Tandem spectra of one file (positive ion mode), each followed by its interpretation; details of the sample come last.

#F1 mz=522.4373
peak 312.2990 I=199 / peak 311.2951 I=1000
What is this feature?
The ion is C28H60NO7+. Much of the strong signal is not assigned to this ion. Eluted at 394 s.

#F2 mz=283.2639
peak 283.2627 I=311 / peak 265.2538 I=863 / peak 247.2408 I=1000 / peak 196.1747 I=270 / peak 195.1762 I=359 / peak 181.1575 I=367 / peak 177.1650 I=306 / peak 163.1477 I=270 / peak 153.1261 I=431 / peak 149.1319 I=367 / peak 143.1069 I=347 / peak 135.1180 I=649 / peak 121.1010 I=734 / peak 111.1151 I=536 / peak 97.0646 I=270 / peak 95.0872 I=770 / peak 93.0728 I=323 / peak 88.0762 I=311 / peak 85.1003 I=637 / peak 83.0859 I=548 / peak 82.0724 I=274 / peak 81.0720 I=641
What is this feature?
The ion is C18H35O2+. Eluted at 394 s.

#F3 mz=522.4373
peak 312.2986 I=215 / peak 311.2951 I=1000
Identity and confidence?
The ion is C28H60NO7+. Much of the strong signal is not assigned to this ion. Eluted at 395 s.

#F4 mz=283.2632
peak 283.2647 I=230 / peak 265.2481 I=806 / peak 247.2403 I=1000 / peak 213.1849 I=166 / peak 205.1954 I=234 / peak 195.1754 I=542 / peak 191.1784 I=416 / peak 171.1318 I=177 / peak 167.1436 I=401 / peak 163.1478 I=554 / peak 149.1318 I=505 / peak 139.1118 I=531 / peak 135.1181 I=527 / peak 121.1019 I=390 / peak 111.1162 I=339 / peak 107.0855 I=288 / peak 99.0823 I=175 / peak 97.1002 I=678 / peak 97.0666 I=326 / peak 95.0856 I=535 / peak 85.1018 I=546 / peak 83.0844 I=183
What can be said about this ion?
The ion is C18H35O2+. This scan alone may not settle the call. Eluted at 396 s.

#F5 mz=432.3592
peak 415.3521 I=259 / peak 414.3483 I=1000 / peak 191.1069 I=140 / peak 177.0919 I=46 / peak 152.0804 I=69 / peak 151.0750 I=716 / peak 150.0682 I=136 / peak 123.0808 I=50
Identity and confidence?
Tentative formulas, best first: C26H46N3O2+, score 0.74. Top candidate: [M+H]+ of C26H45N3O2. If C26H46N3O2+: main product ions: 414.3483 C26H44N3O+, 191.1069 C12H15O2+, 177.0919 C11H13O2+, 151.0750 C9H11O2+, 123.0808 C8H11O+. Neutral losses: H2O to 414.3483. Eluted at 396 s.

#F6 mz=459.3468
peak 459.3467 I=83 <C29H47O4+ precursor> / peak 457.3460 I=62 / peak 442.3470 I=100 / peak 441.3336 I=172 / peak 414.3443 I=128 / peak 413.3394 I=301 / peak 395.3255 I=50 / peak 311.2940 I=277 <C20H39O2+ (C9H8O2 lost)> / peak 206.1300 I=43 / peak 205.1192 I=114 / peak 191.1096 I=44 / peak 189.0917 I=48 <C12H13O2+> / peak 173.0957 I=46 <C12H13O+> / peak 166.0929 I=84 / peak 165.0909 I=1000 <C10H13O2+> / peak 149.0940 I=88 / peak 137.0977 I=80 / peak 97.1026 I=53
Best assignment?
C29H47O4+; most likely C29H46O4 as [M+H]+. No structure assigned. Likely class: Prenol lipids. This scan alone may not settle the call. (p = 0.82). Eluted at 396 s.
Chance of each structure for C29H46O4 [M+H]+: 0.06 CC(=CCCC(C)CCCC(C)CCCC1(C)CCc2c(C)c(O)c(C)c(C)c2O1)C(=O)O (in silico); 0.04 Cc1c(C)c2c(c(C=O)c1O)CCC(C)(C(=O)CCC(C)CCCC(C)CCCC(C)C)O2; 0.90 not listed

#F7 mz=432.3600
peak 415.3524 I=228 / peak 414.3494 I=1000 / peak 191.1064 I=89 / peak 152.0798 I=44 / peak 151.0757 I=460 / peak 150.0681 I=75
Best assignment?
Tentative formulas, best first: C24H51NO3P+, score 0.19; C26H46N3O2+, score 0.09. Neutral losses: H2O to 414.3494. Eluted at 397 s.

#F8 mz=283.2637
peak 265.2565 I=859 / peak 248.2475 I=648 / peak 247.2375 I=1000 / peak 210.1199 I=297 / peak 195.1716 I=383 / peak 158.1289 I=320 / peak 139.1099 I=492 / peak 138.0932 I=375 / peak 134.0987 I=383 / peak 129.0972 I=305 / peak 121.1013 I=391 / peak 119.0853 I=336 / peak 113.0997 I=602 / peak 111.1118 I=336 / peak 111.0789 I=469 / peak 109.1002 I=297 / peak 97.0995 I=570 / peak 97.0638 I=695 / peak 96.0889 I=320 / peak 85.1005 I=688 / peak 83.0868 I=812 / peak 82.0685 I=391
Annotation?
The ion is C18H35O2+. Much of the strong signal is not assigned to this ion. Eluted at 397 s.

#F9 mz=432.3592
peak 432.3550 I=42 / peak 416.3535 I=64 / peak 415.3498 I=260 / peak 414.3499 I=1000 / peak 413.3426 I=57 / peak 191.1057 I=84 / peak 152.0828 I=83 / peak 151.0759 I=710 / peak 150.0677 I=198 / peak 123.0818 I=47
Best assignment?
Tentative formulas, best first: C26H46N3O2+, score 0.29; C24H51NO3P+, score 0.18. Neutral losses: H2O to 414.3499. Fragments with one fitting formula: 151.0759 C9H11O2+. Eluted at 398 s.

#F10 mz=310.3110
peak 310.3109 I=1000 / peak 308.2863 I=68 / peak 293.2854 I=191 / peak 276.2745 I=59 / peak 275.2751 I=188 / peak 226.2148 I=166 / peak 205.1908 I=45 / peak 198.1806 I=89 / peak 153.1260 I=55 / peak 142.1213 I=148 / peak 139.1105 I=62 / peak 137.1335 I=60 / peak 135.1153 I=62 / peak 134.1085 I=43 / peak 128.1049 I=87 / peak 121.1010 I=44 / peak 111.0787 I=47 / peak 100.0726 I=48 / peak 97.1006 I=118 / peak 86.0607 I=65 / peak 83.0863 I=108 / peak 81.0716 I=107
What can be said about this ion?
Tentatively the lipid FA 20:1 amide (C20H39NO, [M+H]+). Eluted at 399 s.

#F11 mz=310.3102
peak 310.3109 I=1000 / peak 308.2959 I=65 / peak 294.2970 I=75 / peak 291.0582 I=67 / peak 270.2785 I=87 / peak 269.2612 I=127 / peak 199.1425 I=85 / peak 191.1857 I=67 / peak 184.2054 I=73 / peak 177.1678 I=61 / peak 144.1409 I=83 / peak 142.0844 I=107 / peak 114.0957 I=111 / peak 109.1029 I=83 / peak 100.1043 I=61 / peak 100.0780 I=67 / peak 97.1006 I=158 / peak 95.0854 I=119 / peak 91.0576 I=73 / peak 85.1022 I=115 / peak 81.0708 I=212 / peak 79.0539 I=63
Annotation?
The ion is C20H40NO+. Eluted at 400 s.

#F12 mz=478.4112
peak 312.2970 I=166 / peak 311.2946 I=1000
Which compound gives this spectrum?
The ion is C26H56NO6+. Much of the strong signal is not assigned to this ion. Eluted at 400 s.

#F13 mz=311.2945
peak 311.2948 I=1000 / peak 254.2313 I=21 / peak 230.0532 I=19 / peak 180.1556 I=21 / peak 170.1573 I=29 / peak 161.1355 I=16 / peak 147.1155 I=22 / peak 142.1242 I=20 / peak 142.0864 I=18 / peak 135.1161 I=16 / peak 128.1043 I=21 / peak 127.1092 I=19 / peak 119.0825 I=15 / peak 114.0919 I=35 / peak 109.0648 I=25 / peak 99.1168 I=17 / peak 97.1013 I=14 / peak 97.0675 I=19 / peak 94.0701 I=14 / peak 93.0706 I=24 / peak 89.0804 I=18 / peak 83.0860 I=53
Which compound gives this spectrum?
The ion is C20H39O2+. Eluted at 402 s.

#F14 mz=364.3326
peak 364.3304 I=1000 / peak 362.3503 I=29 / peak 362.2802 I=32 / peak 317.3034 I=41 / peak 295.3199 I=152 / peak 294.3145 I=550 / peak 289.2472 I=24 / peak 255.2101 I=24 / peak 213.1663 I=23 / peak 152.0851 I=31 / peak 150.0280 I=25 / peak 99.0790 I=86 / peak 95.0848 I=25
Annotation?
Tentative formulas, best first: C22H42N3O+, score 0.11. Eluted at 405 s.

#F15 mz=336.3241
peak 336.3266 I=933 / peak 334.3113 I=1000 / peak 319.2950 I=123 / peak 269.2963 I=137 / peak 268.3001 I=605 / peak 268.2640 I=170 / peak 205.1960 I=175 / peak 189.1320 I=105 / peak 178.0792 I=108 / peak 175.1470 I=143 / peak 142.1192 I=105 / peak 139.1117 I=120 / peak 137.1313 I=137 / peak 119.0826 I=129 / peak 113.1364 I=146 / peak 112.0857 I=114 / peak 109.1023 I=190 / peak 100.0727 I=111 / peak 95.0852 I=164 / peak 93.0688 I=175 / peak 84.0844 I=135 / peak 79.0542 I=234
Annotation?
Best ion formula, uncertain: C22H42NO+. This scan alone may not settle the call. Eluted at 406 s.

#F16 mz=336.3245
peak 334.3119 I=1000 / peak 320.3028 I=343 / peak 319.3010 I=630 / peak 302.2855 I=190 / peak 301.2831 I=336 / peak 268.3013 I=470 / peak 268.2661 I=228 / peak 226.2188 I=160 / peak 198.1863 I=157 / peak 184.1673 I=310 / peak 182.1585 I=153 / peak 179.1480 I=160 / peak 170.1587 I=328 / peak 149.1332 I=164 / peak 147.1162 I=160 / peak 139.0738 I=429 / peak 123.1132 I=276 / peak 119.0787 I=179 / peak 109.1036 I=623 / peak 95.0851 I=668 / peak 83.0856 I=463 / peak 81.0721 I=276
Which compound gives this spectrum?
Best ion formula, uncertain: C22H42NO+. This scan alone may not settle the call. Eluted at 407 s.

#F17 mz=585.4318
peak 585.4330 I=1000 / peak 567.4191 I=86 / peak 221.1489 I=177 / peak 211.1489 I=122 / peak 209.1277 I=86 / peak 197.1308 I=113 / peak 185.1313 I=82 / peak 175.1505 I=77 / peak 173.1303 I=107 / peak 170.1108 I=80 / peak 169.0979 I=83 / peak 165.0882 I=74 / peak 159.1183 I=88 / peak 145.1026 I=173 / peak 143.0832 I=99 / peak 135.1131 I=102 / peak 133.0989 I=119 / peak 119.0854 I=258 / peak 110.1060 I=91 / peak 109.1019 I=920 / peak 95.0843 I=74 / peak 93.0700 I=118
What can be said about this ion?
Fragments with one fitting formula: 135.1131 C5H15N2O2+, 119.0854 C9H11+, 109.1019 C8H13+, 93.0700 C7H9+. Eluted at 409 s.

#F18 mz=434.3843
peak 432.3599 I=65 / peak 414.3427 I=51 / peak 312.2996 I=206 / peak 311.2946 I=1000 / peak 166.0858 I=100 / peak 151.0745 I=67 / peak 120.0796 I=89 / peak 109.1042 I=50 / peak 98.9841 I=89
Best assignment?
The ion is C24H52NO5+. This scan alone may not settle the call. Much of the strong signal is not assigned to this ion. Eluted at 410 s.

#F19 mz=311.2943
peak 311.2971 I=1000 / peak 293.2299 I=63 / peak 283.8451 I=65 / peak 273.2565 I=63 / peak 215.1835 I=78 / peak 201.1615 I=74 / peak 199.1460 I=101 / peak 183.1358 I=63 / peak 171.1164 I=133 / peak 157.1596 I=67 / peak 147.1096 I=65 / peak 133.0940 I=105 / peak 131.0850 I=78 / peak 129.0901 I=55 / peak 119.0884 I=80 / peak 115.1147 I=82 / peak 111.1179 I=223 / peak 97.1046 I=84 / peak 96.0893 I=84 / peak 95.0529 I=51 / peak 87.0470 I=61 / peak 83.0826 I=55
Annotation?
Fragments with one fitting formula: 157.1596 C10H21O+. Eluted at 410 s.

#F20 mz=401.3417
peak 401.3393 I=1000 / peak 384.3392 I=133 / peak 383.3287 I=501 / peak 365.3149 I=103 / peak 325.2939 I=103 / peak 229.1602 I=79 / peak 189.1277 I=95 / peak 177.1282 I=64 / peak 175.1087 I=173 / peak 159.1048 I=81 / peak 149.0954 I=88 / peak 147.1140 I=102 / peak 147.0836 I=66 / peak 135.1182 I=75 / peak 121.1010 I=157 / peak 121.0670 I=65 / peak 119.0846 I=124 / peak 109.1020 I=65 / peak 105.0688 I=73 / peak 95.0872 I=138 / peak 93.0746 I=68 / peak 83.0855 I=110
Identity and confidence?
Fragments with one fitting formula: 121.1010 C9H13+, 109.1020 C8H13+, 83.0855 C6H11+. Eluted at 412 s.

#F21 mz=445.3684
peak 429.3659 I=112 / peak 428.3653 I=385 <C29H48O2+•> / peak 427.3568 I=521 <C29H47O2+ (H2O lost)> / peak 231.1390 I=75 <C15H19O2+> / peak 205.1210 I=139 / peak 203.1072 I=98 <C13H15O2+> / peak 191.1059 I=90 <C12H15O2+> / peak 177.0921 I=81 <C11H13O2+> / peak 166.0934 I=68 / peak 165.0915 I=1000 <C10H13O2+> / peak 164.0831 I=85 / peak 149.0962 I=56 <C10H13O+> / peak 137.0981 I=40 / peak 83.0860 I=109 <C6H11+> / peak 81.0711 I=47
Which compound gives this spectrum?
C29H49O3+; most likely C29H48O3 as [M+H]+. No structure assigned. Likely class: Prenol lipids. (p = 0.84). Eluted at 413 s.
Chance of each structure for C29H48O3 [M+H]+: 0.04 Cc1c(C)c2c(c(C)c1O)CC(=O)C(C)(CCCC(C)CCCC(C)CCCC(C)C)O2; 0.03 Cc1c(C)c2c(c(C)c1O)CCC(C)(CCCC(C)CCCC(C)CCCC(C)C=O)O2 (in silico); 0.03 Cc1c(C)c2c(c(C)c1O)CCC(C)(CCCC(C)CCCC(C)CCCC1(C)CO1)O2 (in silico); 0.90 not listed

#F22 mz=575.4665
peak 575.4628 I=147 <C36H63O5+ precursor> / peak 572.4741 I=139 / peak 559.4736 I=355 / peak 558.4677 I=238 / peak 557.4570 I=836 <C36H61O4+ (H2O lost)> / peak 555.4404 I=191 / peak 539.4487 I=138 <C36H59O3+ (2 H2O lost)> / peak 475.3791 I=297 <C30H51O4+ (C6H12O lost)> / peak 441.3731 I=131 <C30H49O2+ (C6H14O3 lost)> / peak 389.3427 I=430 <C26H45O2+ (C10H18O3 lost)> / peak 311.2952 I=1000 <C20H39O2+> / peak 280.2384 I=203 / peak 279.2318 I=500 <C18H31O2+> / peak 161.1349 I=149 / peak 135.1201 I=172 / peak 131.0867 I=211 / peak 109.1012 I=146 <C8H13+> / peak 105.0706 I=156 <C8H9+> / peak 95.0864 I=248 <C7H11+> / peak 93.0704 I=131 <C7H9+> / peak 83.0850 I=205 <C6H11+> / peak 81.0725 I=174
Annotation?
The ion is C36H63O5+. This scan alone may not settle the call. (p = 0.92). Eluted at 413 s.

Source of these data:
Organism or sample type: Homo sapiens
Mass spectrometer: maXis
Study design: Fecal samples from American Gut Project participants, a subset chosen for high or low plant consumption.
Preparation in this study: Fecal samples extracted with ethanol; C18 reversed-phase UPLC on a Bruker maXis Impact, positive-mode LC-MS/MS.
Extract: ethanol
Material: feces
Method: C18 RP-UPLC, Bruker maXis Impact, positive mode
Dataset: AGP high/low plant consumption subset
